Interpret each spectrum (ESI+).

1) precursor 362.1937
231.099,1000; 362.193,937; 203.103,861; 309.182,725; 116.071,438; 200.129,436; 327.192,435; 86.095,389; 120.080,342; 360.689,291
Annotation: Ion formula C15H28N3O7+; adduct and structure open. A better scan would help confirm this. tR 1.9 min.

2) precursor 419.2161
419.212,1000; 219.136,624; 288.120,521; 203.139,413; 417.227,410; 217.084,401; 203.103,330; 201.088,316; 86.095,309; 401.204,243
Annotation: C17H31N4O8+; most likely C17H30N4O8 as [M+H]+. No structure assigned. A better scan would help confirm this. (p = 0.75). tR 1.9 min.
Annotated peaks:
- 201.088 C11H11N3O+•
- 203.103 C11H13N3O+•
- 203.139 C9H19N2O3+
- 217.084 C13H13O3+
- 401.204 C17H29N4O7+
- 419.212 C17H31N4O8+ (precursor)

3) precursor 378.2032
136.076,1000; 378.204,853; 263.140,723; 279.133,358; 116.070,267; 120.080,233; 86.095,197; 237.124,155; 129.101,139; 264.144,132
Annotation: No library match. No confident formula. Small ions: 136.076 C8H10NO+, 120.080 C8H10N+, 116.070 C5H10NO2+. tR 2.0 min.

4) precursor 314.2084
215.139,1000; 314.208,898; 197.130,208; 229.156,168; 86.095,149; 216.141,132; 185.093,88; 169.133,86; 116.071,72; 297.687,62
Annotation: C15H28N3O4+; most likely C15H27N3O4 as [M+H]+. No structure assigned. A better scan would help confirm this. (p = 0.77). tR 1.9 min.
Annotated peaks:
- 116.071 C5H10NO2+
- 169.133 C9H17N2O+
- 215.139 C10H19N2O3+
- 229.156 C14H19N3+•
- 314.208 C15H28N3O4+ (precursor)

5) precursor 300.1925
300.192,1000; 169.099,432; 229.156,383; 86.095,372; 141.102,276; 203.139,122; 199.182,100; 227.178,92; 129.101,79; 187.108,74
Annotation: C14H26N3O4+; most likely C14H25N3O4 as [M+H]+. No structure assigned. (p = 0.94). tR 2.0 min.
Annotated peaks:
- 129.101 C6H13N2O+
- 141.102 C7H13N2O+
- 187.108 C8H15N2O3+
- 203.139 C9H19N2O3+
- 229.156 C14H19N3+•
- 300.192 C14H26N3O4+ (precursor)
Structure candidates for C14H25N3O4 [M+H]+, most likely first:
- Ala-Pro-Ile, CCC(C)C(NC(=O)C1CCCN1C(=O)C(C)N)C(=O)O 0.14
- Ala-Pro-Leu, CC(C)CC(NC(=O)C1CCCN1C(=O)C(C)N)C(=O)O 0.07
- something else 0.79

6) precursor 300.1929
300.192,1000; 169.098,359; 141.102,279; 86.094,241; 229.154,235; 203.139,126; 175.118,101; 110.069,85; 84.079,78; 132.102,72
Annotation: Ion formula C14H26N3O4+; adduct and structure open. A better scan would help confirm this. tR 2.0 min.

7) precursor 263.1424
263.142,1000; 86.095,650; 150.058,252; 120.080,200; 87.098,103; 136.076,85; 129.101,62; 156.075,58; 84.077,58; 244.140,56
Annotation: Ion formula C11H23N2O3S+; adduct and structure open. A better scan would help confirm this. tR 1.9 min.

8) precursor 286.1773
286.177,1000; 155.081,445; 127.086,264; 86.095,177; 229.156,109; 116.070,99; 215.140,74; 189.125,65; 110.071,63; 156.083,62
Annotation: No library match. No confident formula. Small ions: 127.086 C6H11N2O+, 116.070 C5H10NO2+, 110.071 C5H8N3+. tR 1.9 min.

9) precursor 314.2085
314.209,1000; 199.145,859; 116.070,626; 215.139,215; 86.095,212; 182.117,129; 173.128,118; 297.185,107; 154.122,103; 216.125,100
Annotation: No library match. No confident formula. Small ions: 116.070 C5H10NO2+, 86.095 C5H12N+. tR 2.0 min.

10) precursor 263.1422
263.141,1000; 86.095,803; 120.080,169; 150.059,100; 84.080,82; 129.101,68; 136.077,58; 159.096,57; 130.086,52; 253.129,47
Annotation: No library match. No confident formula. Small ions: 130.086 C6H12NO2+, 84.080 C5H10N+. tR 2.0 min.

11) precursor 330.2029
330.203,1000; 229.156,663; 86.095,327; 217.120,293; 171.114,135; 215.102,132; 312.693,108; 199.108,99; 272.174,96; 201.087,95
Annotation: Ion formula probably C15H28N3O5+. (p = 0.59). tR 1.9 min.
Annotated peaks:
- 199.108 C9H15N2O3+
- 201.087 C8H13N2O4+
- 215.102 C9H15N2O4+
- 217.120 C12H15N3O+•
- 229.156 C14H19N3+•
- 330.203 C15H28N3O5+ (precursor)

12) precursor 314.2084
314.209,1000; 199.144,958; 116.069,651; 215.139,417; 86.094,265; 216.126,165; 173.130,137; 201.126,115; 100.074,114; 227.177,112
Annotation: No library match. Ranked ion formulas (unconfirmed): C15H28N3O4+ (score 0.74, explains 66%). If right, neutral C15H27N3O4, [M+H]+. Assuming C15H28N3O4+: peaks explained: 215.139 C10H19N2O3+, 199.144 C10H19N2O2+, 116.069 C5H10NO2+, 100.074 C5H10NO+. tR 2.0 min.

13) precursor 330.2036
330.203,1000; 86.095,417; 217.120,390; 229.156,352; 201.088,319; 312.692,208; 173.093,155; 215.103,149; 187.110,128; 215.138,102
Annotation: Ion formula C15H28N3O5+; adduct and structure open. A better scan would help confirm this. tR 1.9 min.

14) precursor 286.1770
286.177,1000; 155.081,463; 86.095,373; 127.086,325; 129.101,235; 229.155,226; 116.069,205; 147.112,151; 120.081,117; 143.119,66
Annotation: C13H24N3O4+; most likely C13H23N3O4 as [M+H]+. No structure assigned. A better scan would help confirm this. (p = 0.86). tR 2.0 min.
Annotated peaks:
- 120.081 C8H10N+
- 127.086 C6H11N2O+
- 147.112 C6H15N2O2+
- 155.081 C7H11N2O2+
- 229.155 C11H21N2O3+
- 286.177 C13H24N3O4+ (precursor)

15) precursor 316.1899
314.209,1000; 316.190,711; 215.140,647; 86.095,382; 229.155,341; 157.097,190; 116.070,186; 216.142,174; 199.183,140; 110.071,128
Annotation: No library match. No confident formula. Small ions: 116.070 C5H10NO2+, 110.071 C5H8N3+. tR 1.9 min.

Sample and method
Species: Mus musculus
Mass spectrometer: maXis
Preparation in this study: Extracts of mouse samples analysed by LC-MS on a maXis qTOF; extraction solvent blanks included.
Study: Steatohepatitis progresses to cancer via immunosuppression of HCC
